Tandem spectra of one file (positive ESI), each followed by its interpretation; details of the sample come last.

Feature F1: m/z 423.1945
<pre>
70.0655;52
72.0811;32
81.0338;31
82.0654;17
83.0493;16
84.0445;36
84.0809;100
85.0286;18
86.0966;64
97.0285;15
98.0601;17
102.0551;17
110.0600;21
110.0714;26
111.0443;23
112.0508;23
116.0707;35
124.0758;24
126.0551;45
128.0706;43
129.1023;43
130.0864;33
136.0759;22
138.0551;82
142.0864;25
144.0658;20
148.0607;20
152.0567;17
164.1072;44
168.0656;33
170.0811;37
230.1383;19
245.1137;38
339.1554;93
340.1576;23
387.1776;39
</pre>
Ion formula probably C17H31N2O10+. This scan alone may not settle the call. Observed at 28 s.
Peaks:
  387.1776 C17H27N2O8+
  339.1554 C16H23N2O6+
  245.1137 C10H17N2O5+
  230.1383 C11H20NO4+
  170.0811 C8H12NO3+
  168.0656 C8H10NO3+
  164.1072 C10H14NO+
  148.0607 C5H10NO4+
  144.0658 C6H10NO3+
  142.0864 C7H12NO2+
  138.0551 C7H8NO2+
  136.0759 C8H10NO+
  130.0864 C6H12NO2+
  129.1023 C6H13N2O+
  128.0706 C6H10NO2+
  126.0551 C6H8NO2+
  124.0758 C7H10NO+
  116.0707 C5H10NO2+
  111.0443 C6H7O2+
  110.0600 C6H8NO+
  102.0551 C4H8NO2+
  98.0601 C5H8NO+
  97.0285 C5H5O2+
  86.0966 C5H12N+
  85.0286 C4H5O2+
  84.0809 C5H10N+
  84.0445 C4H6NO+
  83.0493 C5H7O+
  82.0654 C5H8N+
  81.0338 C5H5O+
  72.0811 C4H10N+
  70.0655 C4H8N+
Ranked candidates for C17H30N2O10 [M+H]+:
  9% N-Fructosyl isoleucylglutamate, CCC(C)C(NCC1(O)OCC(O)C(O)C1O)C(=O)NC(CCC(=O)O)C(=O)O
  6% CC(C)CC(NCC(=O)C(O)C(O)C(O)CO)C(=O)NC(CCC(=O)O)C(=O)O (in silico)
  85% other

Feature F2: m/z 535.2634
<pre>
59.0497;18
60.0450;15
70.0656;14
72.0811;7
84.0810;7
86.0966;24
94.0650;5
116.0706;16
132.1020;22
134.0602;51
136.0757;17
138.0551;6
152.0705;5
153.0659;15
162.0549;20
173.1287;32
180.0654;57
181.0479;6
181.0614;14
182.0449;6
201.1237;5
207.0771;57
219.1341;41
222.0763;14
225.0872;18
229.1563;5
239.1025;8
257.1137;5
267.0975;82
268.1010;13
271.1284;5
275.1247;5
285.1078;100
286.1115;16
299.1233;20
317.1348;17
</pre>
By mass alone: 116.0706 C5H10NO2+, 86.0966 C5H12N+, 84.0810 C5H10N+, 72.0811 C4H10N+, 70.0656 C4H8N+, 60.0450 C2H6NO+, 59.0497 C3H7O+. Observed at 66 s.

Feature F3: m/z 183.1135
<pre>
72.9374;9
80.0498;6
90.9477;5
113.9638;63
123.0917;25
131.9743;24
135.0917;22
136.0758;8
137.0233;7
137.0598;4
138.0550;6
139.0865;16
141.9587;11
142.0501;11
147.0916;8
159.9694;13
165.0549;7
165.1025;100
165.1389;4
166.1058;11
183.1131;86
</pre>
Ion formula C9H15N2O2+; adduct and structure open. This scan alone may not settle the call. Observed at 53 s.
Peaks:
  183.1131 C9H15N2O2+ precursor
  165.1025 C9H13N2O+
  147.0916 C9H11N2+
  139.0865 C7H11N2O+
  138.0550 C7H8NO2+
  137.0598 C8H9O2+
  136.0758 C8H10NO+
  135.0917 C8H11N2+
  123.0917 C7H11N2+
  80.0498 C5H6N+

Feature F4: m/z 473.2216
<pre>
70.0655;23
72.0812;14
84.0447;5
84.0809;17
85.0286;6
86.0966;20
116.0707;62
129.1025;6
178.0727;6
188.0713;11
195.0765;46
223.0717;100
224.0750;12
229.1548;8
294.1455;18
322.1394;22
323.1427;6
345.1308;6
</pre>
By mass alone: 116.0707 C5H10NO2+, 86.0966 C5H12N+, 85.0286 C4H5O2+, 84.0809 C5H10N+, 84.0447 C4H6NO+, 72.0812 C4H10N+, 70.0655 C4H8N+. Observed at 57 s.

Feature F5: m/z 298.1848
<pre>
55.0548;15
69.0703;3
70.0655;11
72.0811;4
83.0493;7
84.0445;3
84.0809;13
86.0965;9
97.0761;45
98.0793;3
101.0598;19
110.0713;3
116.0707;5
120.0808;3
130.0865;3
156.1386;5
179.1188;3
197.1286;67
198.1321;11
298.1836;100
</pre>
By mass alone: 116.0707 C5H10NO2+, 97.0761 C5H9N2+, 86.0965 C5H12N+, 84.0809 C5H10N+, 72.0811 C4H10N+, 70.0655 C4H8N+, 69.0703 C5H9+, 55.0548 C4H7+. Observed at 101 s.

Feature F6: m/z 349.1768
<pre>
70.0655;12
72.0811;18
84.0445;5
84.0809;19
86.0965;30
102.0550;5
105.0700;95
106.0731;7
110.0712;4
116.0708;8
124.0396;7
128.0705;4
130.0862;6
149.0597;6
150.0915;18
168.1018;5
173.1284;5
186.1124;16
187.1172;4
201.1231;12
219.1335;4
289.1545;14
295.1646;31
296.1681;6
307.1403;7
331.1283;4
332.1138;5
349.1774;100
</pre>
Losses from the precursor: C2H4O2 to 289.1545. By mass alone: 116.0708 C5H10NO2+, 105.0700 C8H9+, 102.0550 C4H8NO2+, 86.0965 C5H12N+, 84.0809 C5H10N+, 84.0445 C4H6NO+, 72.0811 C4H10N+, 70.0655 C4H8N+. Tentative formulas, best first: C18H25N2O5+ (score 0.10, explains 97%). Observed at 37 s.

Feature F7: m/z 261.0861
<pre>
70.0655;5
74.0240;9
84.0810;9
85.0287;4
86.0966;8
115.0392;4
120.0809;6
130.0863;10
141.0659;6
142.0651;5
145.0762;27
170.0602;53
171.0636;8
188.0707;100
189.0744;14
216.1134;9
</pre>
[M+H]+ of C13H12N2O4; best candidate, uncertain: O=C(O)C1Cc2c([nH]c3ccccc23)C(C(=O)O)N1. Observed at 88 s.
Peaks:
  188.0707 C11H10NO2+
  170.0602 C11H8NO+
  145.0762 C9H9N2+
  142.0651 C10H8N+
  141.0659 C6H9N2O2+
  120.0809 C8H10N+
  115.0392 C5H7O3+
  85.0287 C4H5O2+
  74.0240 C2H4NO2+
  70.0655 C4H8N+
Ranked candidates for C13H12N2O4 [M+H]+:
  69% O=C(O)C1Cc2c([nH]c3ccccc23)C(C(=O)O)N1
  31% other

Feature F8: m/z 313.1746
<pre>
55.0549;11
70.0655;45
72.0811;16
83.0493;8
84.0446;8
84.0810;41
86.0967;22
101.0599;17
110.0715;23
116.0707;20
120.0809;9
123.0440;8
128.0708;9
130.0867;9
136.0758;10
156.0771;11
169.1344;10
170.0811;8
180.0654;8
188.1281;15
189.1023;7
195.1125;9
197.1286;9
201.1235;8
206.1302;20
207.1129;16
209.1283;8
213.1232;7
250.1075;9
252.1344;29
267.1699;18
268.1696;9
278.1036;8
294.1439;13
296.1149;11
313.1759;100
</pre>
Losses from the precursor: CH2O2 to 267.1699. Tentative formulas, best first: C15H25N2O5+ (score 0.67, explains 86%). Top candidate: [M+H]+ of C15H24N2O5. Under C15H25N2O5+: assigned ions: 267.1699 C14H23N2O3+, 250.1075 C13H16NO4+, 213.1232 C10H17N2O3+, 209.1283 C11H17N2O2+, 207.1129 C11H15N2O2+, 201.1235 C9H17N2O3+, 197.1286 C10H17N2O2+, 195.1125 C10H15N2O2+, 188.1281 C9H18NO3+, 180.0654 C9H10NO3+, 170.0811 C8H12NO3+, 169.1344 C9H17N2O+, 136.0758 C8H10NO+, 130.0867 C6H12NO2+, 128.0708 C6H10NO2+, 123.0440 C7H7O2+, 120.0809 C8H10N+, 116.0707 C5H10NO2+, 101.0599 C5H9O2+, 86.0967 C5H12N+, 84.0810 C5H10N+, 84.0446 C4H6NO+, 83.0493 C5H7O+, 72.0811 C4H10N+, 70.0655 C4H8N+, 55.0549 C4H7+. Observed at 44 s.

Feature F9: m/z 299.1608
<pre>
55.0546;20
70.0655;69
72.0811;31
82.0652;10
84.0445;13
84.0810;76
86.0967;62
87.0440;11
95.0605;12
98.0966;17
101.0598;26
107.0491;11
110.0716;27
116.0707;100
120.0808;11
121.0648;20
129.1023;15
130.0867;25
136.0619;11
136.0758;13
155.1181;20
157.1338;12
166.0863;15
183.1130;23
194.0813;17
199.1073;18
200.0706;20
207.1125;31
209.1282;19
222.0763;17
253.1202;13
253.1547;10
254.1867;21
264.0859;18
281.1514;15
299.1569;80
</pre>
Losses from the precursor: H2O to 281.1514, C2H6O to 253.1202. Tentative formulas, best first: C14H23N2O5+ (score 0.88, explains 92%). Top candidate: [M+H]+ of C14H22N2O5. Under C14H23N2O5+: fragments: 281.1514 C14H21N2O4+, 253.1547 C13H21N2O3+, 222.0763 C11H12NO4+, 209.1282 C11H17N2O2+, 207.1125 C11H15N2O2+, 200.0706 C12H10NO2+, 199.1073 C9H15N2O3+, 194.0813 C10H12NO3+, 183.1130 C9H15N2O2+, 166.0863 C9H12NO2+, 157.1338 C8H17N2O+, 155.1181 C8H15N2O+, 136.0758 C8H10NO+, 130.0867 C6H12NO2+, 129.1023 C6H13N2O+, 121.0648 C8H9O+, 120.0808 C8H10N+, 116.0707 C5H10NO2+, 107.0491 C7H7O+, 101.0598 C5H9O2+, 98.0966 C6H12N+, 95.0605 C5H7N2+, 87.0440 C4H7O2+, 86.0967 C5H12N+, 84.0810 C5H10N+, 84.0445 C4H6NO+, 82.0652 C5H8N+, 72.0811 C4H10N+, 70.0655 C4H8N+, 55.0546 C4H7+. Observed at 58 s.

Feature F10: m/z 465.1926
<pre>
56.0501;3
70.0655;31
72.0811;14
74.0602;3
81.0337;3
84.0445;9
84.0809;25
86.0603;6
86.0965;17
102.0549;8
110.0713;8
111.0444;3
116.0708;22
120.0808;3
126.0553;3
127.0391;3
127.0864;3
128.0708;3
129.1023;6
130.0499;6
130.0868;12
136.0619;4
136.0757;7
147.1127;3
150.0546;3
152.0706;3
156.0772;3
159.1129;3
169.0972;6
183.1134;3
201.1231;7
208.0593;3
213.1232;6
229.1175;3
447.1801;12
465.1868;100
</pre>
By mass alone: 147.1127 C6H15N2O2+, 130.0868 C6H12NO2+, 130.0499 C5H8NO3+, 126.0553 C6H8NO2+, 120.0808 C8H10N+, 116.0708 C5H10NO2+, 111.0444 C6H7O2+, 102.0549 C4H8NO2+, 86.0965 C5H12N+, 86.0603 C4H8NO+, 84.0809 C5H10N+, 84.0445 C4H6NO+, 74.0602 C3H8NO+, 72.0811 C4H10N+, 70.0655 C4H8N+, 56.0501 C3H6N+. Tentative formulas, best first: C28H25N4O3+ (score 0.30, explains 97%). Observed at 88 s.

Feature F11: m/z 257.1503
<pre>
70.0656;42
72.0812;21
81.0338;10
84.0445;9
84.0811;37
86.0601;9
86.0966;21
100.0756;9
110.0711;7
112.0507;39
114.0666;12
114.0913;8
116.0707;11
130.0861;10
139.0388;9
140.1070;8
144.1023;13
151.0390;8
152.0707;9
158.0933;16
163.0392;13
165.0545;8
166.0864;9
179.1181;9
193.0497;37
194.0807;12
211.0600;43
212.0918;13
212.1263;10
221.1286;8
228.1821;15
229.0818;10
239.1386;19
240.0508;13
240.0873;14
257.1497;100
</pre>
Ion formula probably C12H21N2O4+. Observed at 46 s.
Peaks:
  257.1497 C12H21N2O4+ precursor
  239.1386 C12H19N2O3+
  221.1286 C12H17N2O2+
  212.0918 C10H14NO4+
  194.0807 C10H12NO3+
  179.1181 C10H15N2O+
  166.0864 C9H12NO2+
  165.0545 C9H9O3+
  152.0707 C8H10NO2+
  144.1023 C7H14NO2+
  140.1070 C8H14NO+
  139.0388 C7H7O3+
  130.0861 C6H12NO2+
  116.0707 C5H10NO2+
  114.0913 C6H12NO+
  100.0756 C5H10NO+
  86.0966 C5H12N+
  86.0601 C4H8NO+
  84.0811 C5H10N+
  84.0445 C4H6NO+
  81.0338 C5H5O+
  72.0812 C4H10N+
  70.0656 C4H8N+

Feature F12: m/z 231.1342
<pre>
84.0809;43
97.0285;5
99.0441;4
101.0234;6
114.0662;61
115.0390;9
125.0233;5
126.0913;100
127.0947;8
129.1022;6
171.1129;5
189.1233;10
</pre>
[M+H]+ of C10H18N2O4, probably N,N'-Diacetyl-lysine, CC(=O)NCCCCC(NC(C)=O)C(=O)O. Class: Carboxylic acids and derivatives. Observed at 32 s.
Peaks:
  189.1233 C8H17N2O3+
  171.1129 C8H15N2O2+
  129.1022 C6H13N2O+
  126.0913 C7H12NO+
  125.0233 C6H5O3+
  115.0390 C5H7O3+
  101.0234 C4H5O3+
  99.0441 C5H7O2+
  97.0285 C5H5O2+
  84.0809 C5H10N+
Ranked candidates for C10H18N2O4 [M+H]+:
  74% N,N'-Diacetyl-lysine, CC(=O)NCCCCC(NC(C)=O)C(=O)O
  26% other

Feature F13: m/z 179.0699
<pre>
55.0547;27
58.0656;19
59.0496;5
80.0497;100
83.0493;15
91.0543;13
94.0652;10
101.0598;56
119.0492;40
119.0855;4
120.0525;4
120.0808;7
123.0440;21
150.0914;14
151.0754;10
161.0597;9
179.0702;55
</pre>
C10H11O3+; most likely C10H10O3 as [M+H]+. No structure assigned. Observed at 112 s.

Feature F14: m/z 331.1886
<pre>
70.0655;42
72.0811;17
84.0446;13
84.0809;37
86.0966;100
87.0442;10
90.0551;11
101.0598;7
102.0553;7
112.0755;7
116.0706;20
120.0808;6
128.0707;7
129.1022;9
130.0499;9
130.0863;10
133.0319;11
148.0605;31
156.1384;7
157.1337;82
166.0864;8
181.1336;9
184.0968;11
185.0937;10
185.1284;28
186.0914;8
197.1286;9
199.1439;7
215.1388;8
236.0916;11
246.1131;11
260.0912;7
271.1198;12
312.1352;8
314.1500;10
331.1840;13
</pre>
By mass alone: 130.0499 C5H8NO3+, 120.0808 C8H10N+, 116.0706 C5H10NO2+, 102.0553 C4H8NO2+, 90.0551 C3H8NO2+, 87.0442 C4H7O2+, 86.0966 C5H12N+, 84.0809 C5H10N+, 84.0446 C4H6NO+, 72.0811 C4H10N+, 70.0655 C4H8N+. Observed at 33 s.

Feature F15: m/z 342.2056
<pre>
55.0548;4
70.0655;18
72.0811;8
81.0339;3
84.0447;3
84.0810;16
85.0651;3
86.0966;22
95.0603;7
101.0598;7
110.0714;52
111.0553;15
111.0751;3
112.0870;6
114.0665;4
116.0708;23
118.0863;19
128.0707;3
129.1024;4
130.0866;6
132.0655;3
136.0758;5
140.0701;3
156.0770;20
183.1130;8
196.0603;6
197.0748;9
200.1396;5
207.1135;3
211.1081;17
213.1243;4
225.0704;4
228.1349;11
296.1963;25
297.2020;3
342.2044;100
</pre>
By mass alone: 132.0655 C5H10NO3+, 118.0863 C5H12NO2+, 116.0708 C5H10NO2+, 111.0553 C5H7N2O+, 95.0603 C5H7N2+, 86.0966 C5H12N+, 84.0810 C5H10N+, 84.0447 C4H6NO+, 81.0339 C5H5O+, 72.0811 C4H10N+, 70.0655 C4H8N+, 55.0548 C4H7+. Observed at 43 s.

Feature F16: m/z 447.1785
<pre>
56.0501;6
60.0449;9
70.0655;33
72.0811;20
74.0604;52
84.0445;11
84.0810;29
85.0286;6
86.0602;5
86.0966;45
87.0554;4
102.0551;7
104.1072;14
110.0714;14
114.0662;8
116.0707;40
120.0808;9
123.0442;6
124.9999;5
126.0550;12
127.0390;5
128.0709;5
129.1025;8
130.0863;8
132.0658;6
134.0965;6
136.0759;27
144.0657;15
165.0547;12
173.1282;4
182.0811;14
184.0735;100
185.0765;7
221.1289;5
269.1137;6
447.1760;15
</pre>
By mass alone: 144.0657 C6H10NO3+, 134.0965 C9H12N+, 132.0658 C5H10NO3+, 120.0808 C8H10N+, 116.0707 C5H10NO2+, 104.1072 C5H14NO+, 102.0551 C4H8NO2+, 86.0966 C5H12N+, 86.0602 C4H8NO+, 85.0286 C4H5O2+, 84.0810 C5H10N+, 84.0445 C4H6NO+, 74.0604 C3H8NO+, 72.0811 C4H10N+, 70.0655 C4H8N+, 60.0449 C2H6NO+, 56.0501 C3H6N+. Observed at 99 s.

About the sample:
Sample origin: Mus musculus
Instrument: Q Exactive
Study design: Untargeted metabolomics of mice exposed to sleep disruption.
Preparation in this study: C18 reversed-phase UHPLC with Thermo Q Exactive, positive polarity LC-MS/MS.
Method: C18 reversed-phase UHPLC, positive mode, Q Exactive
Strain: C57BL/6N
Treatment: sleep disruption (group not specified)
Dataset: ONR MouseStudy
Tags: Sleep disruption
